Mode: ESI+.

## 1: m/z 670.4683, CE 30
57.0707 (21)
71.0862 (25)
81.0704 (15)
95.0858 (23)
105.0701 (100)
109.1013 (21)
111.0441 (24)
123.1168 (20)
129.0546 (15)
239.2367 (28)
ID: Ranked ion formulas (unconfirmed): C40H64NO7+ 0.80. If right, neutral C40H63NO7, [M+H]+. If C40H64NO7+: main product ions: 239.2367 C16H31O+, 129.0546 C6H9O3+, 111.0441 C6H7O2+, 109.1013 C8H13+, 105.0701 C8H9+, 95.0858 C7H11+, 81.0704 C6H9+, 71.0862 C5H11+, 57.0707 C4H9+. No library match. It comes off at 15.2 min.

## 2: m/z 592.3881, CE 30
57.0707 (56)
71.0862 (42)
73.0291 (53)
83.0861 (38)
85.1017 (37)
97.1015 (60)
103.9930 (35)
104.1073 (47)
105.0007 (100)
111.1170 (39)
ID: Low-mass fragments fit 111.1170 C8H15+, 104.1073 C5H14NO+, 97.1015 C7H13+, 85.1017 C6H13+, 83.0861 C6H11+, 73.0291 C3H5O2+, 71.0862 C5H11+. Often a marker: 104.1073 (choline); isomers are possible. No confident formula. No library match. It comes off at 15.2 min.

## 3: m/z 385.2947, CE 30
57.0707 (100) [C4H9+]
71.0863 (35) [C5H11+]
83.0861 (23) [C6H11+]
95.0859 (31) [C7H11+]
105.0701 (69) [C8H9+]
109.1014 (22) [C8H13+]
166.0987 (29) [C10H14O2+•]
191.1428 (29) [C13H19O+ (loss of C9H22O4)]
206.1663 (28) [C14H22O+•]
329.1744 (25)
ID: Ion formula probably C22H41O5+. This spectrum alone may not be enough to confirm it. The spectrum may be mixed. It comes off at 15.2 min.
Candidates, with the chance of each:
  Span 40, CCCCCCCCCCCCCCCC(=O)OCC(O)C1OCC(O)C1O as [M+H-H2O]+ 0.40
  CCCCCCCCCCCCCCCC(=O)OC1COC2C(O)COC12 as [M+H]+ 0.11
  other 0.49

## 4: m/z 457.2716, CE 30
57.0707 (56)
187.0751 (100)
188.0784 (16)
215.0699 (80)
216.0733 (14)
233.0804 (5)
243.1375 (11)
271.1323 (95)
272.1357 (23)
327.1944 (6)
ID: Ion formula C26H42KO4+; adduct and structure open. Another ion of the same compound would help confirm this. The spectrum may be mixed. It comes off at 15.2 min.

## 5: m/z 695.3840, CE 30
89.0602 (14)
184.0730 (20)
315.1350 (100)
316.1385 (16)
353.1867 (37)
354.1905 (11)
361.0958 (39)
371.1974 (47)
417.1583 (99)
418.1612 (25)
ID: Low-mass fragments fit 89.0602 C4H9O2+. No confident formula. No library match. It comes off at 15.2 min.

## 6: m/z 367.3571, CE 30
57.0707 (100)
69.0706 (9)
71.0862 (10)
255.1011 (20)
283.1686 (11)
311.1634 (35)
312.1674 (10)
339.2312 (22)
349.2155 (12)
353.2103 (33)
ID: Likely formula C24H46O2 ([M+H]+, ion C24H47O2+). The spectrum may be mixed. It comes off at 15.2 min.

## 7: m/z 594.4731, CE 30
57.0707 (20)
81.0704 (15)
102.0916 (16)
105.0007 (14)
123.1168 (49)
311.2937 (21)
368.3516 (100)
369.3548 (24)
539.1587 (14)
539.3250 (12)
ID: Ion formula probably C35H64NO6+. It comes off at 15.2 min.

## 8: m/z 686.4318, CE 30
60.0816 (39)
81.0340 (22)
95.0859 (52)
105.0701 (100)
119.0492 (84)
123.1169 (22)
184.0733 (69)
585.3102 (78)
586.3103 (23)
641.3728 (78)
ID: Low-mass fragments fit 105.0701 C8H9+, 95.0859 C7H11+, 81.0340 C5H5O+. No confident formula. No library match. It comes off at 15.2 min.

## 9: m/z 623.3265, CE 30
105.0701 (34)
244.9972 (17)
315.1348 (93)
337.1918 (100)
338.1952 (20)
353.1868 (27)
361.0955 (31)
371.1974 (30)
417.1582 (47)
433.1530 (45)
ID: Low-mass fragments fit 105.0701 C8H9+. No confident formula. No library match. It comes off at 15.2 min.

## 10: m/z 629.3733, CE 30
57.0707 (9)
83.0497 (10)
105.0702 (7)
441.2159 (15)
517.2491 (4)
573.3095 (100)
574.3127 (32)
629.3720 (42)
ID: Low-mass fragments fit 105.0702 C8H9+, 83.0497 C5H7O+. No confident formula. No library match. It comes off at 15.2 min.

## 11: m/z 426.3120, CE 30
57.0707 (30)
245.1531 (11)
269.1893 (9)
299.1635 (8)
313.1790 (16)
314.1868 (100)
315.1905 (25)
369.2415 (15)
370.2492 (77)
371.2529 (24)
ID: Neutral losses: C4H8 to 370.2492. Ranked ion formulas (unconfirmed): C26H40N3O2+ 0.11. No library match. It comes off at 15.2 min.

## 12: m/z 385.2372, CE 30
57.0707 (49) [C4H9+]
71.0862 (18) [C5H11+]
83.0860 (10) [C6H11+]
85.1016 (13) [C6H13+]
95.0859 (17) [C7H11+]
105.0701 (32) [C8H9+]
109.1013 (11) [C8H13+]
129.0545 (12) [C6H9O3+]
329.1742 (12) [C20H25O4+ (loss of C4H8)]
385.2365 (100) [precursor]
ID: Ion formula probably C24H33O4+. It comes off at 15.2 min.

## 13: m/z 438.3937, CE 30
57.0707 (100) [C4H9+]
120.0575 (21) [C8H8O+•]
123.1169 (24)
144.1017 (24) [C7H14NO2+]
283.2625 (16)
325.2154 (14)
340.3202 (71)
341.3237 (21)
355.2258 (13)
381.2777 (17)
ID: Ion formula probably C27H52NO3+. It comes off at 15.2 min.

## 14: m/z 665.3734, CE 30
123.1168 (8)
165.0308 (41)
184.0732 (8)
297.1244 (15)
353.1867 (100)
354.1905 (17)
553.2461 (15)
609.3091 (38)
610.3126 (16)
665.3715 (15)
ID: No confident formula. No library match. It comes off at 15.2 min.

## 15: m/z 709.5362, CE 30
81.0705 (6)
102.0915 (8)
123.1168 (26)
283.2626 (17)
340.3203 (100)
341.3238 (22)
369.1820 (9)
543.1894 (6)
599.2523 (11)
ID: Low-mass fragments fit 102.0915 C5H12NO+, 81.0705 C6H9+. No confident formula. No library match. It comes off at 15.3 min.

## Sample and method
Sample origin: Cricetulus griseus
Instrument: Thermo Q Exactive Orbitrap
Study design: Lipidomics of Golgi membrane from Chinese hamster ovary cells to detect short acyl chain phosphatidylcholines. The finding suggests how short phosphatidic acid and diacylglycerol could be generated for COPI vesicle fission. Only one run is present, so there is no comparison.
Material: Golgi membrane from CHO cells
Extract: acidified chloroform/methanol (1:2)
Run details: chromatography: Reversed phase; ACQUITY BEH C8 column (2.1 × 100 mm, 1.7 µm); Golgi membrane sample
Data set: Analysis of short chain phosphatidylcholine (PC) on the Golgi membrane
